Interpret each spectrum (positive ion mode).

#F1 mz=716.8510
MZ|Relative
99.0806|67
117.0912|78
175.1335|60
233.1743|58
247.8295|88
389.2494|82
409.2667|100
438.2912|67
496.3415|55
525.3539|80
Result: By mass alone: 117.0912 C6H13O2+, 99.0806 C6H11O+. Formula: undetermined. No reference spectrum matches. tR 656 s.

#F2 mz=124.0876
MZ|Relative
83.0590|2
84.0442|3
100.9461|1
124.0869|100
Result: Best ion formula, uncertain: C6H10N3+. This scan alone may not settle the call. tR 656 s.

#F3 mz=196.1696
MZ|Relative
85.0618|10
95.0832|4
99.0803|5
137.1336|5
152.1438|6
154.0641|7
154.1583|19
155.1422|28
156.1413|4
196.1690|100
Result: Best ion formula, uncertain: C12H22NO+. tR 660 s.
Peak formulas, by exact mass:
- 196.1690 precursor
- 155.1422 C10H19O+ (C2H3N lost)
- 154.1583 C10H20N+ (C2H2O lost)
- 152.1438 C10H18N+ (C2H4O lost)
- 99.0803 C6H11O+ (C6H11N lost)

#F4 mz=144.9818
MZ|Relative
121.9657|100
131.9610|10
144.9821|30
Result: Reads as inorganic or metal-containing ion. tR 661 s.

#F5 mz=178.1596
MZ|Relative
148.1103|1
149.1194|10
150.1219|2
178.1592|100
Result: Likely formula C12H19N ([M+H]+, ion C12H20N+). This scan alone may not settle the call. tR 662 s.
Peak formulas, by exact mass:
- 178.1592 precursor
- 149.1194 C10H15N+•

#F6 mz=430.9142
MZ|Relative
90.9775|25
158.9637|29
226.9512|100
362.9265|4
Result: Reads as inorganic or metal-containing ion. tR 663 s.

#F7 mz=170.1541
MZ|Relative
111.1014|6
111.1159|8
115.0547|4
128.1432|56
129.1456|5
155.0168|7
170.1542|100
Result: Likely formula C10H19NO ([M+H]+, ion C10H20NO+). tR 663 s.
Peak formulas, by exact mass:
- 170.1542 precursor
- 128.1432 C8H18N+ (C2H2O lost)
- 111.1159 C8H15+ (C2H5NO lost)

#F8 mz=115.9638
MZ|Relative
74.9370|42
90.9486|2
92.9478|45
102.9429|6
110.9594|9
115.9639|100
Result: Reads as inorganic or metal-containing ion. tR 665 s.

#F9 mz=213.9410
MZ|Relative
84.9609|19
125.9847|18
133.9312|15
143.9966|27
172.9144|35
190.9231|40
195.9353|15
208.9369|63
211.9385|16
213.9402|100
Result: Reads as inorganic or metal-containing ion. tR 665 s.

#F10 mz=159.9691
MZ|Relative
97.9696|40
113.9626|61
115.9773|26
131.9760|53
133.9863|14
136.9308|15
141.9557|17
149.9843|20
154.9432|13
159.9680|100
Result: Reads as inorganic or metal-containing ion. tR 667 s.

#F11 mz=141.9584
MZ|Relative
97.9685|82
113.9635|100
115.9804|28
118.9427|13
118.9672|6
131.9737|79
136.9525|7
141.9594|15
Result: Reads as inorganic or metal-containing ion. tR 667 s.

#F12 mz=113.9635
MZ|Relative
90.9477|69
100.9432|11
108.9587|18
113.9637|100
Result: Probably not a sample metabolite as such: iron adduct ion, FeC2H4NO+. tR 669 s.

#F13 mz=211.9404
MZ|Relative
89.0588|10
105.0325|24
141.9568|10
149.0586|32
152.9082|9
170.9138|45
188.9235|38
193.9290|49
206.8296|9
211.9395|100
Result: Reads as inorganic or metal-containing ion. tR 672 s.

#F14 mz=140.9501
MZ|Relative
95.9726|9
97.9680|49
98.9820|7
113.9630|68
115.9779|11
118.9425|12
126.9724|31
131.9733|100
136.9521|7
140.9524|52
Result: Reads as inorganic or metal-containing ion. tR 674 s.

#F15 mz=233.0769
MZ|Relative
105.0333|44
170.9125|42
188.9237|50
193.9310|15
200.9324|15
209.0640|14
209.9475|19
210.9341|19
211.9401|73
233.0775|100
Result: Best ion formula, uncertain: C11H14NaO4+. This ion alone may not settle the call. Some main peaks are unassigned, so the spectrum may be mixed. tR 676 s.

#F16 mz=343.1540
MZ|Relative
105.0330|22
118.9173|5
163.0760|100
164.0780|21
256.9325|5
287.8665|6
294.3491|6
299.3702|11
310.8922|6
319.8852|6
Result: Tentatively Di(propylene glycol) dibenzoate, CC(COCC(C)OC(=O)c1ccccc1)OC(=O)c1ccccc1 (C20H22O5, [M+H]+). Class: Benzene and substituted derivatives. tR 676 s.
Chance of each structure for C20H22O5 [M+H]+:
- Di(propylene glycol) dibenzoate, CC(COCC(C)OC(=O)c1ccccc1)OC(=O)c1ccccc1: 0.60
- 2-(2-benzoyloxypropoxy)propyl benzoate, CC(COC(=O)c1ccccc1)OCC(C)OC(=O)c1ccccc1: 0.07
- 3-(3-benzoyloxypropoxy)propyl benzoate, O=C(OCCCOCCCOC(=O)c1ccccc1)c1ccccc1: 0.06
- none of these: 0.27
Peak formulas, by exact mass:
- 163.0760 C10H11O2+
- 105.0330 C7H5O+

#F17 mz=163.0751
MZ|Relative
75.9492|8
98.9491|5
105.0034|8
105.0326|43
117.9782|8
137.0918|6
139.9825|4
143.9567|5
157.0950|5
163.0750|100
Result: Best ion formula, uncertain: C10H11O2+. May be an in-source fragment. tR 676 s.

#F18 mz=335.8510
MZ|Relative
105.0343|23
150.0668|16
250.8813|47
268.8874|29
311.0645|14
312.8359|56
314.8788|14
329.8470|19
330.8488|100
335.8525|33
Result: Reads as inorganic or metal-containing ion. tR 678 s.

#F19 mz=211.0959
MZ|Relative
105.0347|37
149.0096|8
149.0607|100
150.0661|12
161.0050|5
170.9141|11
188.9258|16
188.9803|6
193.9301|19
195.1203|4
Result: The ion is C11H15O4+. This scan alone may not settle the call. tR 680 s.

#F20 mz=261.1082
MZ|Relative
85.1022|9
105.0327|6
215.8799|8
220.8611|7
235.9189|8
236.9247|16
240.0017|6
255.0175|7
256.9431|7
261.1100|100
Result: Best ion formula, uncertain: C13H18NaO4+. This ion alone may not settle the call. tR 684 s.

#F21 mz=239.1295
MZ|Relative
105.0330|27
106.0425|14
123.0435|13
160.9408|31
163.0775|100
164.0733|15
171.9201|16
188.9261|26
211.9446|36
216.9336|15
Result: Formula: undetermined. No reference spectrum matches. tR 685 s.

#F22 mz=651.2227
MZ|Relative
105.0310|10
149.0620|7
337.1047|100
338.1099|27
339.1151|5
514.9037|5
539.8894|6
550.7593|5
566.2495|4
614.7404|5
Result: The ion is C36H36NaO10+. This scan alone may not settle the call. tR 687 s.
Peak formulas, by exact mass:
- 105.0310 C5H6NaO+

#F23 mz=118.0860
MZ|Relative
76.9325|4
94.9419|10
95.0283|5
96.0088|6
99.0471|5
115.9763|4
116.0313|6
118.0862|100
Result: Best ion formula, uncertain: C5H12NO2+. tR 690 s.

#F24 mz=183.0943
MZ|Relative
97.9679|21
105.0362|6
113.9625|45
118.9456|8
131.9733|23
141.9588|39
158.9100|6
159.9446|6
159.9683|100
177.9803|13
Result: Reads as inorganic or metal-containing ion. tR 690 s.

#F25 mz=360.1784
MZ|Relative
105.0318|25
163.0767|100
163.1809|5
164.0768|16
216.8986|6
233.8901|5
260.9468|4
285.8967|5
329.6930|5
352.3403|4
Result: The ion is C20H26NO5+. This scan alone may not settle the call. tR 693 s.

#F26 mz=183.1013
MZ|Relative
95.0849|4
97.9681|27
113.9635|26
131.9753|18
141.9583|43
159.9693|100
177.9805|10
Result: Reads as inorganic or metal-containing ion. tR 694 s.

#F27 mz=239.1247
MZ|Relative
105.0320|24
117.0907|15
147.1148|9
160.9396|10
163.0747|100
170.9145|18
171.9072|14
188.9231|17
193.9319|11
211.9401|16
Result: Best ion formula, uncertain: C11H20NaO4+. This scan alone may not settle the call. tR 698 s.

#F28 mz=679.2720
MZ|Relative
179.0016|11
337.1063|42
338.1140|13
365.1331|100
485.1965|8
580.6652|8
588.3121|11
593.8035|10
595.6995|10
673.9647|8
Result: Best ion formula, uncertain: C35H44NaO12+. tR 698 s.
Peak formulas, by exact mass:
- 485.1965 C21H34NaO11+
- 365.1331 C29H17+
- 338.1140 C20H18O5+•
- 337.1063 C20H17O5+

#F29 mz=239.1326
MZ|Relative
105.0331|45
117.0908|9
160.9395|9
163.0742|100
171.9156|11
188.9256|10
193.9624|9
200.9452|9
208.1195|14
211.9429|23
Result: Formula: undetermined. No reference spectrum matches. tR 701 s.

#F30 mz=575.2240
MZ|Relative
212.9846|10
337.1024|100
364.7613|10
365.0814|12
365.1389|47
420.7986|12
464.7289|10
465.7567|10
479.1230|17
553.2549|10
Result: Likely formula C31H36O9 ([M+Na]+, ion C31H36NaO9+). This scan alone may not settle the call. tR 703 s.
Peak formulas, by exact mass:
- 365.1389 C22H21O5+
- 337.1024 C18H18NaO5+

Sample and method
Organism or sample type: Homo sapiens
Instrument: maXis
Material: feces
Study: Danone fermentation study
